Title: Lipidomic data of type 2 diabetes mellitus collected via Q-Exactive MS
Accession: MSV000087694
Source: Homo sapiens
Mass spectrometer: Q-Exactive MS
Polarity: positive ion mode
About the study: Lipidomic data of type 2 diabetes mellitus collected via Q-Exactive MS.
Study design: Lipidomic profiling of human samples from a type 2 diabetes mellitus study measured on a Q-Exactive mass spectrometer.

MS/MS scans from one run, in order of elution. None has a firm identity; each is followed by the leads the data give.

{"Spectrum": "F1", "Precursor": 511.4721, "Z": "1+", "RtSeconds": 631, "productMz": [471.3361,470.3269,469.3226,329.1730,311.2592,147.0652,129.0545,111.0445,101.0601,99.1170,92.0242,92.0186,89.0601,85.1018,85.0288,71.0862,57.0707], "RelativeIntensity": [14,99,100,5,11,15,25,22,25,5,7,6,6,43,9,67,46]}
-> Composition C32H63O4+; not identified further. Likely class: Fatty Acyls.
Peak assignments: 311.2592 C19H35O3+; 147.0652 C6H11O4+; 129.0545 C6H9O3+; 111.0445 C6H7O2+; 101.0601 C5H9O2+; 99.1170 C7H15+; 85.1018 C6H13+; 85.0288 C4H5O2+; 71.0862 C5H11+; 57.0707 C4H9+

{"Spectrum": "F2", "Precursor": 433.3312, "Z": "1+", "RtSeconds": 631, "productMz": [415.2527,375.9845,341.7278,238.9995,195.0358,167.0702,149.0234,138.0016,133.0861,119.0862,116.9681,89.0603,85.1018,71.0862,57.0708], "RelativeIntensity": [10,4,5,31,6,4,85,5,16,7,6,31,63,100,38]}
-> Ion C27H45O4+, likely [M+H]+ of C27H44O4; structure open. Likely class: Benzene and substituted derivatives.
Chance of each structure for C27H44O4 [M+H]+: CC(C)CCCCCCCOC(=O)c1ccccc1C(=O)OCCCCCCC(C)C: 14%; 2-O-decyl 1-O-nonyl benzene-1,2-dicarboxylate, CCCCCCCCCCOC(=O)c1ccccc1C(=O)OCCCCCCCCC: 9%; not listed: 77%
Peak assignments: 167.0702 C9H11O3+; 149.0234 C8H5O3+; 119.0862 C9H11+; 85.1018 C6H13+; 71.0862 C5H11+; 57.0708 C4H9+

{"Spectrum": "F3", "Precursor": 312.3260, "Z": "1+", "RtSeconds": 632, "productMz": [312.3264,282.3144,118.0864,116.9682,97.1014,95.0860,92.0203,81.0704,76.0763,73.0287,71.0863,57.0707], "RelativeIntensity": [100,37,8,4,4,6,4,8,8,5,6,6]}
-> Composition C20H42NO+; not identified further. A better scan would help confirm this.

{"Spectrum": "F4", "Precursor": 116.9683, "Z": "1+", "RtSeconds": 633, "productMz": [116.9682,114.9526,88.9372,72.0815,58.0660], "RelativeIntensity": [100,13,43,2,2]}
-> Reads as inorganic or metal-containing ion.

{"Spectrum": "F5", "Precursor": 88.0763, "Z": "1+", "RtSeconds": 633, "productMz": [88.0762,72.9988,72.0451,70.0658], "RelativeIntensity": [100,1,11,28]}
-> Ion C4H10NO+, likely [M+H]+ of C4H9NO; structure open.
Peak assignments: 88.0762 precursor; 72.0451 C3H6NO+ loss of CH4; 70.0658 C4H8N+ loss of H2O

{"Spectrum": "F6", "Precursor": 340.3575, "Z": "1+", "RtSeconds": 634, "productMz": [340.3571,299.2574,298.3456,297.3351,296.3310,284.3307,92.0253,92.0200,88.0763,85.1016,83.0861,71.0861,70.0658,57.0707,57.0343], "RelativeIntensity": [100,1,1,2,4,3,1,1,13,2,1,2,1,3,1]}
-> Ion C22H46NO+, likely [M+H]+ of C22H45NO; structure open.
Chance of each structure for C22H45NO [M+H]+: N-methyl-N-octadecylpropanamide, CCCCCCCCCCCCCCCCCCN(C)C(=O)CC: 10%; 4-octadecylmorpholine, CCCCCCCCCCCCCCCCCCN1CCOCC1: 4%; not listed: 86%
Peak assignments: 340.3571 precursor; 88.0763 C4H10NO+; 85.1016 C6H13+; 83.0861 C6H11+; 71.0861 C5H11+; 70.0658 C4H8N+; 57.0707 C4H9+; 57.0343 C3H5O+

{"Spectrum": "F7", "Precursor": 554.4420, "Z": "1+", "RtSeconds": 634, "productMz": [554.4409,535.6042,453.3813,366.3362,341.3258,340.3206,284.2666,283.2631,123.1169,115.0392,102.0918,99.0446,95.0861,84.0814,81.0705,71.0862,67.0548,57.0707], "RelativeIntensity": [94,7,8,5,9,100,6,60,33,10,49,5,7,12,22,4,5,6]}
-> Composition C32H60NO6+; not identified further.
Peak assignments: 554.4409 precursor; 283.2631 C18H35O2+; 123.1169 C9H15+; 115.0392 C5H7O3+; 102.0918 C5H12NO+; 99.0446 C5H7O2+; 95.0861 C7H11+; 84.0814 C5H10N+; 81.0705 C6H9+; 71.0862 C5H11+; 67.0548 C5H7+; 57.0707 C4H9+

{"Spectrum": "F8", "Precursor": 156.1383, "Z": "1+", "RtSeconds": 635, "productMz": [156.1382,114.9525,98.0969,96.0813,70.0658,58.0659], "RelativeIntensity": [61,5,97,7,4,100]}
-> [M+H]+ of C9H17NO; best candidate, uncertain: Triacetonamine, CC1(C)CC(=O)CC(C)(C)N1.
Chance of each structure for C9H17NO [M+H]+: Triacetonamine, CC1(C)CC(=O)CC(C)(C)N1: 66%; not listed: 34%
Peak assignments: 156.1382 precursor; 98.0969 C6H12N+ loss of C3H6O; 96.0813 C6H10N+ loss of C3H8O; 70.0658 C4H8N+ loss of C5H10O; 58.0659 C3H8N+ loss of C6H10O

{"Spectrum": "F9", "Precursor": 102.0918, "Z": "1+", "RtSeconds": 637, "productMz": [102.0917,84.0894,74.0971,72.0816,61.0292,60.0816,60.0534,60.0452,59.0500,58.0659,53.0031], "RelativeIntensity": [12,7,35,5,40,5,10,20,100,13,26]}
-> Ion formula probably C5H12NO+. Possibly formed in the source.
Peak assignments: 102.0917 precursor; 74.0971 C4H12N+ loss of CO; 72.0816 C4H10N+ loss of CH2O; 60.0816 C3H10N+ loss of C2H2O; 60.0452 C2H6NO+ loss of C3H6; 59.0500 C3H7O+ loss of C2H5N; 58.0659 C3H8N+ loss of C2H4O

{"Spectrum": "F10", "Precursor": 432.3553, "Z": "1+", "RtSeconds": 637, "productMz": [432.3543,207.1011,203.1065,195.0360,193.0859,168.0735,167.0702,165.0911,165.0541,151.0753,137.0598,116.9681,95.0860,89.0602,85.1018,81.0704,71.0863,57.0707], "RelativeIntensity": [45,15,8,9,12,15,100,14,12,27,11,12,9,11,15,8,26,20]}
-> Ion formula probably C28H47O3+. What was isolated is the M+1 isotope of that ion.

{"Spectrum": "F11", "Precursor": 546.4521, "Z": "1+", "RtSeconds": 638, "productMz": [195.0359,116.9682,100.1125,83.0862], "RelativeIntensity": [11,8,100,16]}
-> Candidate ion formulas, none certain: C34H60NO4+ (score 0.82, explains 53%). If C34H60NO4+: fragments: 100.1125 C6H14N+, 83.0862 C6H11+. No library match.

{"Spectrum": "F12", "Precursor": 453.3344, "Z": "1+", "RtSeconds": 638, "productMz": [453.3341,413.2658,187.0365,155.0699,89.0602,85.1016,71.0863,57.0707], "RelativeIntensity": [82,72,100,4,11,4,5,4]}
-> Ion C28H46NaO3+, likely [M+Na]+ of C28H46O3; structure open. Another ion of the same compound would help confirm this.
Peak assignments: 453.3341 precursor; 187.0365 C9H8NaO3+; 155.0699 C8H11O3+; 85.1016 C6H13+; 71.0863 C5H11+; 57.0707 C4H9+

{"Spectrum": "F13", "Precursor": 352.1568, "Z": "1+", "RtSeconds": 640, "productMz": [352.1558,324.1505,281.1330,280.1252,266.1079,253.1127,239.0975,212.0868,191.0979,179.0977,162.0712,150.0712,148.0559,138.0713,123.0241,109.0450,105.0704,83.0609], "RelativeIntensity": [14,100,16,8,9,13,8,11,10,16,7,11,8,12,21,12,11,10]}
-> Low-mass fragments fit 105.0704 C8H9+, 83.0609 C4H7N2+. Formula: undetermined. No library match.

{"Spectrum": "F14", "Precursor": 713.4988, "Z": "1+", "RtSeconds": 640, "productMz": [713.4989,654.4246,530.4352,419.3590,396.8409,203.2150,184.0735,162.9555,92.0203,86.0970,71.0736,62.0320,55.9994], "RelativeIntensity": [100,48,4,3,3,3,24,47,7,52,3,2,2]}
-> Tentatively the lipid SM 32:1;O2 (C37H75N2O6P, [M+K]+). A better scan would help confirm this.
Peak assignments: 713.4989 precursor; 86.0970 C5H12N+

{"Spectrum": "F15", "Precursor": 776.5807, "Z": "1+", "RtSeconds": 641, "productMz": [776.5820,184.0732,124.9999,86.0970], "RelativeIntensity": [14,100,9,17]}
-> Ion C42H83NO9P+, likely [M+H]+ of C42H82NO9P; structure open.
Peak assignments: 776.5820 precursor; 184.0732 C5H15NO4P+; 124.9999 C2H6O4P+; 86.0970 C5H12N+

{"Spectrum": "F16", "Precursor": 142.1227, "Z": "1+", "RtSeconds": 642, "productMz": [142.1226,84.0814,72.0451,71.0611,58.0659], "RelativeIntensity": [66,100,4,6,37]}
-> Ion C8H16NO+, likely [M+H]+ of C8H15NO; structure open.
Peak assignments: 142.1226 precursor; 84.0814 C5H10N+ loss of C3H6O; 72.0451 C3H6NO+ loss of C5H10; 58.0659 C3H8N+ loss of C5H8O

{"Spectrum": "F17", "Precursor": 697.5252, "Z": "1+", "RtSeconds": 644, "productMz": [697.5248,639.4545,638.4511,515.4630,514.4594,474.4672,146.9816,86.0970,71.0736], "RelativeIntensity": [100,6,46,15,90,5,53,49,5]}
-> Composition C37H75N2NaO6P+; not identified further.

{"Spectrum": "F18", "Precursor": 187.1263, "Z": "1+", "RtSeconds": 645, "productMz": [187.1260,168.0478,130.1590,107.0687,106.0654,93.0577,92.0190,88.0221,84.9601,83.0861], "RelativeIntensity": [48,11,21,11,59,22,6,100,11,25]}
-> [M+H]+ of C9H18N2S; a weak lead is 3-cyclohexyl-1,1-dimethylthiourea, CN(C)C(=S)NC1CCCCC1 or something close to it.
Chance of each structure for C9H18N2S [M+H]+: 3-cyclohexyl-1,1-dimethylthiourea, CN(C)C(=S)NC1CCCCC1: 36%; not listed: 64%
Peak assignments: 187.1260 precursor; 93.0577 C6H7N+•; 88.0221 C3H6NS+ loss of C6H13N; 83.0861 C6H11+

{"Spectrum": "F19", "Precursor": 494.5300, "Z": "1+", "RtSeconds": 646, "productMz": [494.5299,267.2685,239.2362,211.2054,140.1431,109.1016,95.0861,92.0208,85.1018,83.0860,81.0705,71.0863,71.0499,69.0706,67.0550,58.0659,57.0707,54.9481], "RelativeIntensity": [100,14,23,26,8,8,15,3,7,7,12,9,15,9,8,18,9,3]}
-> Low-mass fragments fit 109.1016 C8H13+, 95.0861 C7H11+, 85.1018 C6H13+, 83.0860 C6H11+, 81.0705 C6H9+, 71.0863 C5H11+, 71.0499 C4H7O+, 69.0706 C5H9+, 67.0550 C5H7+. Formula: undetermined. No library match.

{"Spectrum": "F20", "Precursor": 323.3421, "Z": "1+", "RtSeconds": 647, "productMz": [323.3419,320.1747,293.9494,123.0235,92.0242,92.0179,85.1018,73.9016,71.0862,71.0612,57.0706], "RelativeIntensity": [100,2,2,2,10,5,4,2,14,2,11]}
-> Ion C21H43N2+, likely [M+H]+ of C21H42N2; structure open.
Chance of each structure for C21H42N2 [M+H]+: 3-(octadecylamino)propanenitrile, CCCCCCCCCCCCCCCCCCNCCC#N: 25%; not listed: 75%
Peak assignments: 323.3419 precursor; 85.1018 C6H13+; 71.0862 C5H11+; 71.0612 C3H7N2+; 57.0706 C4H9+

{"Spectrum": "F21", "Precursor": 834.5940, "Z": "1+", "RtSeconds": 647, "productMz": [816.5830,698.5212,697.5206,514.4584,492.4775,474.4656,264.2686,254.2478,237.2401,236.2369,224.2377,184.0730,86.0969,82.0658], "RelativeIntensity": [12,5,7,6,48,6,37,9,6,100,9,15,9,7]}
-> Composition C44H84NO13+; not identified further.

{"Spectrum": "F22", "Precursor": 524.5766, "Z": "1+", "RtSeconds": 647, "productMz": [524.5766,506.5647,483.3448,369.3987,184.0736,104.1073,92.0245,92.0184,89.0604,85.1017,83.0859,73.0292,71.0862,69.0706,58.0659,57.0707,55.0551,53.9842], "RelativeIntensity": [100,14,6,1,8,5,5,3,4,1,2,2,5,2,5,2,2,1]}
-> Low-mass fragments fit 104.1073 C5H14NO+, 92.0245 C4H2N3+, 89.0604 C4H9O2+, 85.1017 C6H13+, 83.0859 C6H11+, 73.0292 C3H5O2+, 71.0862 C5H11+. Formula: undetermined. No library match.

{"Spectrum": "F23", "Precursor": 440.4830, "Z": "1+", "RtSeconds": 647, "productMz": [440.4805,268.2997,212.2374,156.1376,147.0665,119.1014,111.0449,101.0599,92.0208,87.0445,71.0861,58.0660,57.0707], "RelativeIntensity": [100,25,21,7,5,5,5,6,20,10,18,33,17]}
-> Low-mass fragments fit 147.0665 C7H7N4+, 111.0449 C6H7O2+, 101.0599 C5H9O2+, 87.0445 C4H7O2+, 71.0861 C5H11+. Formula: undetermined. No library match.

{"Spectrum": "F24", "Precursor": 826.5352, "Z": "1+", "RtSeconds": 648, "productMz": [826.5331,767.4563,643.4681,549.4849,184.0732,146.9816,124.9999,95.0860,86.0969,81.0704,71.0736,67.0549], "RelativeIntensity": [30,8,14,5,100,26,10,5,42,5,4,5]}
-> Ion formula probably C46H78NNaO8P+. Likely class: Glycerophospholipids.
Peak assignments: 826.5331 precursor; 146.9816 C2H5NaO4P+; 95.0860 C7H11+; 86.0969 C5H12N+; 81.0704 C6H9+; 67.0549 C5H7+

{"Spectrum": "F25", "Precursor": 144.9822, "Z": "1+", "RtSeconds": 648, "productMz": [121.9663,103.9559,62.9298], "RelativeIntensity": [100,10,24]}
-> Reads as inorganic or metal-containing ion.
